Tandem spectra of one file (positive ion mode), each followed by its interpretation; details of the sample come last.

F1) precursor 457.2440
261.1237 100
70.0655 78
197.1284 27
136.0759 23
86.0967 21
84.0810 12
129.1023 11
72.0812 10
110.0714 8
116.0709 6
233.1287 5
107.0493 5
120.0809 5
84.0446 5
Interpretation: Tentatively Mabetailiamide, CC(C)C1NC(=O)C2CCCN2C(=O)C(Cc2ccc(O)cc2)NC(=O)C2CCCN2C1=O or a related isomer (C24H32N4O5, [M+H]+). Class: Carboxylic acids and derivatives. Estimated probability 0.53. RT = 4.1 min.
Annotated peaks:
70.0655: C4H8N+
72.0812: C4H10N+
84.0446: C4H6NO+
84.0810: C5H10N+
86.0967: C5H12N+
107.0493: C7H7O+
110.0714: C5H8N3+
116.0709: C5H10NO2+
120.0809: C8H10N+
129.1023: C6H13N2O+
136.0759: C8H10NO+
197.1284: C10H17N2O2+
233.1287: C13H17N2O2+
261.1237: C14H17N2O3+
Chance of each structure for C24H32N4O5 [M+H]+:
Mabetailiamide, CC(C)C1NC(=O)C2CCCN2C(=O)C(Cc2ccc(O)cc2)NC(=O)C2CCCN2C1=O 0.53
other 0.47

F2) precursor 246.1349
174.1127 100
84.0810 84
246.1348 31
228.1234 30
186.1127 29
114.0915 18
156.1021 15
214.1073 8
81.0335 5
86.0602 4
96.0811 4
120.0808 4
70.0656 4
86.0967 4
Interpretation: Best ion formula, uncertain: C11H20NO5+. This spectrum alone may not be enough to confirm it. Estimated probability 0.56. RT = 4.2 min.
Annotated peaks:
81.0335: C5H5O+
84.0810: C5H10N+
86.0602: C4H8NO+
96.0811: C6H10N+
114.0915: C6H12NO+
120.0808: C8H10N+
156.1021: C8H14NO2+
174.1127: C8H16NO3+
186.1127: C9H16NO3+
214.1073: C10H16NO4+
228.1234: C11H18NO4+
246.1348: C11H20NO5+ (precursor)

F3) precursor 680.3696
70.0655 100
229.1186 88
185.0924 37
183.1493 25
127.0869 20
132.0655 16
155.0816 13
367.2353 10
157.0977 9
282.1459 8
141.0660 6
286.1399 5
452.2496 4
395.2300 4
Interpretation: Fragments with one fitting formula: 157.0977 C7H13N2O2+, 155.0816 C7H11N2O2+, 141.0660 C6H9N2O2+, 132.0655 C5H10NO3+, 127.0869 C6H11N2O+, 70.0655 C4H8N+. RT = 4.2 min

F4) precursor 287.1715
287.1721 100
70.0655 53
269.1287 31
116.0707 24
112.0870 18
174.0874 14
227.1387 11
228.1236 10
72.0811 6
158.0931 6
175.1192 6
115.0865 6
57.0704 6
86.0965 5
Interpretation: C12H23N4O4+; most likely C12H22N4O4 as [M+H]+. No structure assigned. Class: Carboxylic acids and derivatives. Estimated probability 0.90. RT = 4.3 min.
Annotated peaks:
57.0704: C4H9+
70.0655: C4H8N+
72.0811: C4H10N+
86.0965: C5H12N+
112.0870: C5H10N3+
115.0865: C5H11N2O+
116.0707: C5H10NO2+
158.0931: C6H12N3O2+
174.0874: C6H12N3O3+
175.1192: C6H15N4O2+
227.1387: C11H19N2O3+
228.1236: C11H18NO4+
287.1721: C12H23N4O4+ (precursor)

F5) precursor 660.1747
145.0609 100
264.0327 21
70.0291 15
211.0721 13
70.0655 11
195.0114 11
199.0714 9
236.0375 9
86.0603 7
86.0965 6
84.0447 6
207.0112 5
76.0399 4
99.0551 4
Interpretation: Best ion formula, uncertain: C26H34N3O15S+. Estimated probability 0.68. RT = 4.3 min.
Annotated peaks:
70.0291: C3H4NO+
70.0655: C4H8N+
76.0399: C2H6NO2+
84.0447: C4H6NO+
86.0603: C4H8NO+
86.0965: C5H12N+
99.0551: C4H7N2O+
145.0609: C5H9N2O3+
195.0114: C9H7O3S+
199.0714: C8H11N2O4+
207.0112: C10H7O3S+
211.0721: C9H11N2O4+
236.0375: C11H10NO3S+
264.0327: C12H10NO4S+
Chance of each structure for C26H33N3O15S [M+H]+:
NC(CCC(=O)NC(CSc1c(C=CC(=O)OC2CC(O)(C(=O)O)CC(O)C2O)ccc(O)c1O)C(=O)NCC(=O)O)C(=O)O (in silico) 0.06
NC(CCC(=O)NC(CSc1cc(C=CC(=O)OC2CC(O)(C(=O)O)CC(O)C2O)cc(O)c1O)C(=O)NCC(=O)O)C(=O)O (in silico) 0.04
other 0.90

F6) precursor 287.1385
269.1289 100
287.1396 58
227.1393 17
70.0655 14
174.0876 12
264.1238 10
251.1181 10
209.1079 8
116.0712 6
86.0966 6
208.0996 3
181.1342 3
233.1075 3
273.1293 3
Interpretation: Best ion formula, uncertain: C16H19N2O3+. Estimated probability 0.69. RT = 4.4 min.
Annotated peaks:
70.0655: C4H8N+
86.0966: C5H12N+
116.0712: C5H10NO2+
209.1079: C14H13N2+
251.1181: C16H15N2O+
269.1289: C16H17N2O2+
287.1396: C16H19N2O3+ (precursor)
Chance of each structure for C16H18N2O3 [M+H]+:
OCC(O)C(O)CCc1nccc2c1[nH]c1ccccc12 (in silico) 0.12
Epiisopiloturine, Cn1cnc(CC2COC(=O)C2C(O)c2ccccc2)c1 0.05
Pilosine, Cn1cncc1CC1COC(=O)C1C(O)c1ccccc1 0.04
other 0.79

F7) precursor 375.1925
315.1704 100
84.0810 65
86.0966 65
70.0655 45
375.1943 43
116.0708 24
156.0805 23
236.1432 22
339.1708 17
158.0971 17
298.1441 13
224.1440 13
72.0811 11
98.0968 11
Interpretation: Mass differences fit 2 H2O to 339.1708, C2H4O2 to 315.1704. Fragments with one fitting formula: 158.0971 C11H12N+, 156.0805 C11H10N+, 116.0708 C5H10NO2+, 98.0968 C6H12N+, 86.0966 C5H12N+, 84.0810 C5H10N+, 72.0811 C4H10N+, 70.0655 C4H8N+. Candidate ion formulas, none certain: C20H27N2O5+ 0.36. RT = 4.4 min

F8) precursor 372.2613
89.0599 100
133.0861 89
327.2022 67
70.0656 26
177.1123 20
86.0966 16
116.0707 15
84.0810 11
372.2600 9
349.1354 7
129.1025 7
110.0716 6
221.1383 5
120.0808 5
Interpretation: Best ion formula, uncertain: C16H38NO8+. Class: Organooxygen compounds. Estimated probability 0.87. RT = 4.4 min.
Annotated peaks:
89.0599: C4H9O2+
133.0861: C6H13O3+
177.1123: C8H17O4+
327.2022: C14H31O8+
372.2600: C16H38NO8+ (precursor)

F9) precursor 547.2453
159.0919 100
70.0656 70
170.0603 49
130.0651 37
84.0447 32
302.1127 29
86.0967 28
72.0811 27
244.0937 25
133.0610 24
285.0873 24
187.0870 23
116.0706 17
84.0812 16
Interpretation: Fragments with one fitting formula: 159.0919 C10H11N2+, 130.0651 C9H8N+, 116.0706 C5H10NO2+, 86.0967 C5H12N+, 84.0812 C5H10N+, 84.0447 C4H6NO+, 72.0811 C4H10N+, 70.0656 C4H8N+. Candidate ion formulas, none certain: C31H35N2O7+ 0.08. RT = 4.5 min

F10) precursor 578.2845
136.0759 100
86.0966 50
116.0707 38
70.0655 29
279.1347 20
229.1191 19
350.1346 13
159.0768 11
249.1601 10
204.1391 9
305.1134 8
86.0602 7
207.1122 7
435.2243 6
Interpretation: Tentatively CC(C)CC(NC(=O)C(CC(=O)O)NC(=O)C(N)Cc1ccc(O)cc1)C(=O)NC(C)C(=O)N1CCCC1C(=O)O or a related isomer (C27H39N5O9, [M+H]+). Class: Polypeptides. Estimated probability 0.52. RT = 4.5 min.
Annotated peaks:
70.0655: C4H8N+
86.0602: C4H8NO+
86.0966: C5H12N+
116.0707: C5H10NO2+
136.0759: C8H10NO+
159.0768: C6H11N2O3+
204.1391: C13H18NO+
207.1122: C11H15N2O2+
229.1191: C10H17N2O4+
249.1601: C14H21N2O2+
279.1347: C14H19N2O4+
305.1134: C15H17N2O5+
350.1346: C16H20N3O6+
435.2243: C21H31N4O6+

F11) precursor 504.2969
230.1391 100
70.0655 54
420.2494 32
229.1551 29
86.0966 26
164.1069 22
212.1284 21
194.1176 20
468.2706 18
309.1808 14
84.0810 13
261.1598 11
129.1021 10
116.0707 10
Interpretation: Fragments with one fitting formula: 116.0707 C5H10NO2+, 86.0966 C5H12N+, 84.0810 C5H10N+, 70.0655 C4H8N+. RT = 4.6 min

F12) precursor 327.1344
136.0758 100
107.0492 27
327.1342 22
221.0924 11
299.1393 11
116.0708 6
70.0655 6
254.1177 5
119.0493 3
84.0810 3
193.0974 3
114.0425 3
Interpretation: [M+H]+ of C18H18N2O4; probably O=C1NC(Cc2ccc(O)cc2)C(=O)NC1Cc1ccc(O)cc1 or a near isomer. Class: Carboxylic acids and derivatives. Estimated probability 0.78. RT = 4.6 min.
Annotated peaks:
70.0655: C4H8N+
107.0492: C7H7O+
116.0708: C5H10NO2+
136.0758: C8H10NO+
221.0924: C11H13N2O3+
254.1177: C16H16NO2+
299.1393: C17H19N2O3+
327.1342: C18H19N2O4+ (precursor)
Chance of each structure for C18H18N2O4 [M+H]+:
O=C1NC(Cc2ccc(O)cc2)C(=O)NC1Cc1ccc(O)cc1 0.78
other 0.22

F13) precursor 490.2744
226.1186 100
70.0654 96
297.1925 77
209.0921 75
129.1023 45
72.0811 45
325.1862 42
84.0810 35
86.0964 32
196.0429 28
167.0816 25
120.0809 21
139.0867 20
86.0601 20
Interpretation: Fragments with one fitting formula: 167.0816 C8H11N2O2+, 139.0867 C7H11N2O+, 129.1023 C6H13N2O+, 120.0809 C8H10N+, 86.0964 C5H12N+, 86.0601 C4H8NO+, 84.0810 C5H10N+, 72.0811 C4H10N+, 70.0654 C4H8N+. Candidate ion formulas, none certain: C26H40N3O4S+ 0.36. RT = 4.6 min

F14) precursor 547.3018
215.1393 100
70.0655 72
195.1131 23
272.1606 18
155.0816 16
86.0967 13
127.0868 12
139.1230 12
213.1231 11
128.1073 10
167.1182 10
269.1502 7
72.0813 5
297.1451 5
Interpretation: Candidate ion formulas, none certain: C29H43N2O8+ 0.52. Under C29H43N2O8+: fragments: 297.1451 C14H21N2O5+, 269.1502 C13H21N2O4+, 215.1393 C10H19N2O3+, 213.1231 C10H17N2O3+, 195.1131 C10H15N2O2+, 167.1182 C9H15N2O+, 155.0816 C7H11N2O2+, 139.1230 C8H15N2+, 128.1073 C7H14NO+, 127.0868 C6H11N2O+, 86.0967 C5H12N+, 72.0813 C4H10N+, 70.0655 C4H8N+. RT = 4.7 min

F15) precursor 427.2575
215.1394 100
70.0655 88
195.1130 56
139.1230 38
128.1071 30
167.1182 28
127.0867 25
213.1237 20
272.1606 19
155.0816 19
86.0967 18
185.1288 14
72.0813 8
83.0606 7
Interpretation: C20H35N4O6+; most likely C20H34N4O6 as [M+H]+. No structure assigned. Class: Polypeptides. Estimated probability 0.88. RT = 4.8 min.
Annotated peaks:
70.0655: C4H8N+
72.0813: C4H10N+
83.0606: C4H7N2+
86.0967: C5H12N+
127.0867: C6H11N2O+
128.1071: C7H14NO+
139.1230: C8H15N2+
155.0816: C7H11N2O2+
167.1182: C9H15N2O+
185.1288: C9H17N2O2+
195.1130: C10H15N2O2+
213.1237: C10H17N2O3+
215.1394: C10H19N2O3+
272.1606: C12H22N3O4+
Chance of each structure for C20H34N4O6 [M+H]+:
CC(=O)NC(CC(C)C)C(=O)NCC(=O)N1CCCC1C(=O)NC(C(=O)O)C(C)C (in silico) 0.12
other 0.88

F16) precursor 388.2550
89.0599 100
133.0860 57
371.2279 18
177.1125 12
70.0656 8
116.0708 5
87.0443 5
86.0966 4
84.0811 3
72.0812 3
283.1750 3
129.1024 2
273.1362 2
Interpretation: [M+NH4]+ of C16H34O9, probably Octaethylene glycol, OCCOCCOCCOCCOCCOCCOCCOCCO. Class: Organooxygen compounds. Estimated probability 0.90. RT = 4.8 min.
Annotated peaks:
87.0443: C4H7O2+
89.0599: C4H9O2+ (*CCOCCO)
133.0860: C6H13O3+ (*CCOCCOCCO)
177.1125: C8H17O4+ (*CCOCCOCCOCCO)
371.2279: C16H35O9+
Chance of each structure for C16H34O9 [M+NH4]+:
Octaethylene glycol, OCCOCCOCCOCCOCCOCCOCCOCCO 0.90
other 0.10

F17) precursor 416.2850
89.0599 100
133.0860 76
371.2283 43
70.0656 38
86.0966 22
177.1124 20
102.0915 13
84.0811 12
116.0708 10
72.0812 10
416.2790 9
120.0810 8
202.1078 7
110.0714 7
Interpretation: Mass differences fit C2H7N to 371.2283. Fragments with one fitting formula: 133.0860 C6H13O3+, 120.0810 C8H10N+, 116.0708 C5H10NO2+, 110.0714 C5H8N3+, 102.0915 C5H12NO+, 89.0599 C4H9O2+, 86.0966 C5H12N+, 84.0811 C5H10N+, 72.0812 C4H10N+, 70.0656 C4H8N+. RT = 4.9 min

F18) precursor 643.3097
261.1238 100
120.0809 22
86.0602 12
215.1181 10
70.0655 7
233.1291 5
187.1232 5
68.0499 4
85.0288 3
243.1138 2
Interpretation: Fragments with one fitting formula: 120.0809 C8H10N+, 86.0602 C4H8NO+, 70.0655 C4H8N+. Candidate ion formulas, none certain: C30H47N2O13+ 0.11. RT = 4.9 min

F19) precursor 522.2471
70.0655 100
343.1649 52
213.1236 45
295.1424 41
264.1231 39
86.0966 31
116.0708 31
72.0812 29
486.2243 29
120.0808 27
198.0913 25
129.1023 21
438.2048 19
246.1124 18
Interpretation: C25H36N3O9+; most likely C25H35N3O9 as [M+H]+. No structure assigned. Class: Carboxylic acids and derivatives. Estimated probability 0.85. RT = 4.9 min.
Annotated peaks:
70.0655: C4H8N+
72.0812: C4H10N+
86.0966: C5H12N+
116.0708: C5H10NO2+
120.0808: C8H10N+
129.1023: C6H13N2O+
198.0913: C13H12NO+
213.1236: C10H17N2O3+
246.1124: C14H16NO3+
264.1231: C14H18NO4+
295.1424: C15H21NO5+•
343.1649: C19H23N2O4+
438.2048: C24H28N3O5+
486.2243: C25H32N3O7+
Chance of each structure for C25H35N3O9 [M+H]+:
O=C(CNC(Cc1ccccc1)C(=O)N1CCCC1C(=O)N1CCCC1C(=O)O)C(O)C(O)C(O)CO (in silico) 0.14
O=C(O)C1CCCN1C(=O)C1CCCN1C(=O)C(Cc1ccccc1)NCC1(O)OC(CO)C(O)C1O (in silico) 0.04
other 0.82

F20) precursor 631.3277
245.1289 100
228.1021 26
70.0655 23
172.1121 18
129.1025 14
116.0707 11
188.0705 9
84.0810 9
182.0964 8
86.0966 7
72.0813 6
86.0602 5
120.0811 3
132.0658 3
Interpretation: Fragments with one fitting formula: 172.1121 C12H14N+, 129.1025 C6H13N2O+, 116.0707 C5H10NO2+, 86.0966 C5H12N+, 84.0810 C5H10N+, 72.0813 C4H10N+, 70.0655 C4H8N+. Candidate ion formulas, none certain: C26H51N2O15+ 0.08. RT = 5.0 min

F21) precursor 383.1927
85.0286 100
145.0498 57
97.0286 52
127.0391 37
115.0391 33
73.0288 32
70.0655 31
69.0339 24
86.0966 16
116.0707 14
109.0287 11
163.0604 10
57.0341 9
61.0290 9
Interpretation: Fragments with one fitting formula: 127.0391 C6H7O3+, 116.0707 C5H10NO2+, 115.0391 C5H7O3+, 109.0287 C6H5O2+, 97.0286 C5H5O2+, 86.0966 C5H12N+, 85.0286 C4H5O2+, 73.0288 C3H5O2+, 70.0655 C4H8N+, 69.0339 C4H5O+, 61.0290 C2H5O2+, 57.0341 C3H5O+. Candidate ion formulas, none certain: C17H27N4O6+ 0.23. RT = 5.1 min

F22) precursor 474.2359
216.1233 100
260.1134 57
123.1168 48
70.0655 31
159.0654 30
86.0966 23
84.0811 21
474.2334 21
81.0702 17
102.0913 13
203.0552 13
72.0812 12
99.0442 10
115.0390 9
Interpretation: Fragments with one fitting formula: 123.1168 C9H15+, 115.0390 C5H7O3+, 99.0442 C5H7O2+, 86.0966 C5H12N+, 84.0811 C5H10N+, 81.0702 C6H9+, 72.0812 C4H10N+, 70.0655 C4H8N+. Candidate ion formulas, none certain: C22H36NO10+ 0.24. RT = 5.1 min

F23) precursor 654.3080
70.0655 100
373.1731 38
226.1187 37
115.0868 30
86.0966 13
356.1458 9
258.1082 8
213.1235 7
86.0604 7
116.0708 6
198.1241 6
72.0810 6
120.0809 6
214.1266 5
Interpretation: Fragments with one fitting formula: 120.0809 C8H10N+, 116.0708 C5H10NO2+, 115.0868 C5H11N2O+, 86.0966 C5H12N+, 86.0604 C4H8NO+, 72.0810 C4H10N+, 70.0655 C4H8N+. RT = 5.2 min

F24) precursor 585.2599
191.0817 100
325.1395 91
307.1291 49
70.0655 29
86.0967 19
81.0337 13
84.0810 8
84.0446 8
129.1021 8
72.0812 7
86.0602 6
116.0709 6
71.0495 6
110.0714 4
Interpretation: Fragments with one fitting formula: 116.0709 C5H10NO2+, 86.0967 C5H12N+, 86.0602 C4H8NO+, 84.0810 C5H10N+, 84.0446 C4H6NO+, 81.0337 C5H5O+, 72.0812 C4H10N+, 71.0495 C4H7O+, 70.0655 C4H8N+. Candidate ion formulas, none certain: C34H37N2O7+ 0.16. RT = 5.2 min

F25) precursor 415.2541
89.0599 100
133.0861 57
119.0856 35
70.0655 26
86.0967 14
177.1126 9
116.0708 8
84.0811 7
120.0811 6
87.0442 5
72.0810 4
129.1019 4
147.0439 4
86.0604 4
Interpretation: Fragments with one fitting formula: 133.0861 C6H13O3+, 120.0811 C8H10N+, 119.0856 C9H11+, 116.0708 C5H10NO2+, 89.0599 C4H9O2+, 86.0967 C5H12N+, 84.0811 C5H10N+, 70.0655 C4H8N+. RT = 5.2 min

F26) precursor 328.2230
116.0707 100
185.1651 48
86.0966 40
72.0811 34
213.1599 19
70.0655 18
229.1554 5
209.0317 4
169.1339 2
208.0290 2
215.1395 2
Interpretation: Tentatively Leu-Val-Pro, CC(C)CC(N)C(=O)NC(C(=O)N1CCCC1C(=O)O)C(C)C or a related isomer (C16H29N3O4, [M+H]+). Class: Carboxylic acids and derivatives. Estimated probability 0.52. RT = 5.2 min.
Annotated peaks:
70.0655: C4H8N+
72.0811: C4H10N+
86.0966: C5H12N+
116.0707: C5H10NO2+
185.1651: C10H21N2O+
213.1599: C11H21N2O2+
229.1554: C11H21N2O3+
Chance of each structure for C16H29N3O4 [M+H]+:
Ile-Val-Pro, CCC(C)C(N)C(=O)NC(C(=O)N1CCCC1C(=O)O)C(C)C 0.10
Val-Ile-Pro, CCC(C)C(NC(=O)C(N)C(C)C)C(=O)N1CCCC1C(=O)O 0.08
Leu-Val-Pro, CC(C)CC(N)C(=O)NC(C(=O)N1CCCC1C(=O)O)C(C)C 0.06
Val-Leu-Pro, CC(C)CC(NC(=O)C(N)C(C)C)C(=O)N1CCCC1C(=O)O 0.04
other 0.72

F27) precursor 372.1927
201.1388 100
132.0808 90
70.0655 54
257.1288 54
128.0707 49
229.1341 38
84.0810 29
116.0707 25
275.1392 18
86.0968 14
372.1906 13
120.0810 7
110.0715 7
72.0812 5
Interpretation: C20H26N3O4+; most likely C20H25N3O4 as [M+H]+. No structure assigned. Class: Carboxylic acids and derivatives. Estimated probability 0.85. RT = 5.3 min.
Annotated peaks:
70.0655: C4H8N+
72.0812: C4H10N+
84.0810: C5H10N+
86.0968: C5H12N+
110.0715: C5H8N3+
116.0707: C5H10NO2+
120.0810: C8H10N+
128.0707: C6H10NO2+
132.0808: C9H10N+
201.1388: C13H17N2+
229.1341: C14H17N2O+
257.1288: C15H17N2O2+
275.1392: C15H19N2O3+
372.1906: C20H26N3O4+ (precursor)
Chance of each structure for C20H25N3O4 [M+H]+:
O=C(O)C1CCCN1C(=O)C(Cc1ccccc1)N1CN2CCCC2C1=O (in silico) 0.10
other 0.90

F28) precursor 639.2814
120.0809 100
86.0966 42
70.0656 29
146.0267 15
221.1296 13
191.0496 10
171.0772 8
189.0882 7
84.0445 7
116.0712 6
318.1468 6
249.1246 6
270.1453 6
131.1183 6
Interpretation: Fragments with one fitting formula: 131.1183 C6H15N2O+, 120.0809 C8H10N+, 116.0712 C5H10NO2+, 86.0966 C5H12N+, 84.0445 C4H6NO+, 70.0656 C4H8N+. RT = 5.3 min

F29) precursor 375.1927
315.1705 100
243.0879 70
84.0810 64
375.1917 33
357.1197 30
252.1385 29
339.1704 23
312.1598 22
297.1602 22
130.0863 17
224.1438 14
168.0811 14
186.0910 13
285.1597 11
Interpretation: C20H27N2O5+; most likely C20H26N2O5 as [M+H]+. No structure assigned. Estimated probability 0.86. RT = 5.4 min.
Annotated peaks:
84.0810: C5H10N+
130.0863: C6H12NO2+
168.0811: C12H10N+
186.0910: C12H12NO+
224.1438: C16H18N+
252.1385: C17H18NO+
285.1597: C17H21N2O2+
297.1602: C18H21N2O2+
312.1598: C19H22NO3+
315.1705: C18H23N2O3+
339.1704: C20H23N2O3+
375.1917: C20H27N2O5+ (precursor)

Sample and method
Organism: Bacteroides thetaiotaomicron
Mass spectrometer: Q Exactive
Preparation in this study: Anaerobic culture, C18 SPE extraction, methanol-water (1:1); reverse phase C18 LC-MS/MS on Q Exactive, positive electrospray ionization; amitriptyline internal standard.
Time: 72 h
Treatment: Fries extract
Extract: C18 SPE, methanol-water (1:1)
Medium: PSB
Strain: VPI-5482
Method: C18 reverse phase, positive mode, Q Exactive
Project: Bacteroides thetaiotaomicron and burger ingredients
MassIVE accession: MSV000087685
